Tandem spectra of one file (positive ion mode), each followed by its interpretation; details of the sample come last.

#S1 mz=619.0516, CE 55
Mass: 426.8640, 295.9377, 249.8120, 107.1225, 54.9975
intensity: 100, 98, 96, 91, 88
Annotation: Reads as inorganic or metal-containing ion. Retention 1904 s.

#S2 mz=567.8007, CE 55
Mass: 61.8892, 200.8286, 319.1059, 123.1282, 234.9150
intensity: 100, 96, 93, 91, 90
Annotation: Reads as inorganic or metal-containing ion. Retention 1900 s.

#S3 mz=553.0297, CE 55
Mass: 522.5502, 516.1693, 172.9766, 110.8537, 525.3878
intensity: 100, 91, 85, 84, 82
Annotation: Reads as inorganic or metal-containing ion. Retention 1852 s.

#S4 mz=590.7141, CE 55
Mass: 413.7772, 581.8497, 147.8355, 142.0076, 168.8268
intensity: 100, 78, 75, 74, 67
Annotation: Reads as inorganic or metal-containing ion. Retention 1877 s.

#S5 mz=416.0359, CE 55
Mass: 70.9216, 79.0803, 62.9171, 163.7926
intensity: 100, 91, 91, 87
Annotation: Reads as inorganic or metal-containing ion. Retention 1848 s.

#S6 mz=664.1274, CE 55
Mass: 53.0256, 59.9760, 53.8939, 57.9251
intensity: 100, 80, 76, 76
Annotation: Reads as inorganic or metal-containing ion. Retention 1855 s.

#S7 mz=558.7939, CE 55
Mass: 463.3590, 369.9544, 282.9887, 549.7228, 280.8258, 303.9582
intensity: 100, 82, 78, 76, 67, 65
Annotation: Reads as inorganic or metal-containing ion. Retention 1885 s.

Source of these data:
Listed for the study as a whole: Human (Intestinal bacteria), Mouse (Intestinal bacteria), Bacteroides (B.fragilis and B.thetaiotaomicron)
MS platform: Thermo Q-Exactive HF
Preparation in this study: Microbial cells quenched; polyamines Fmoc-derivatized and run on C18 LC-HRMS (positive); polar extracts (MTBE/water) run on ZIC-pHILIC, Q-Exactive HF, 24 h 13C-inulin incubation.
Run details: time: 24 h; material: culture medium supernatant; method: Fmoc-derivatization-LC-HRMS; treatment: 13C-labelled inulin tracer
Dataset: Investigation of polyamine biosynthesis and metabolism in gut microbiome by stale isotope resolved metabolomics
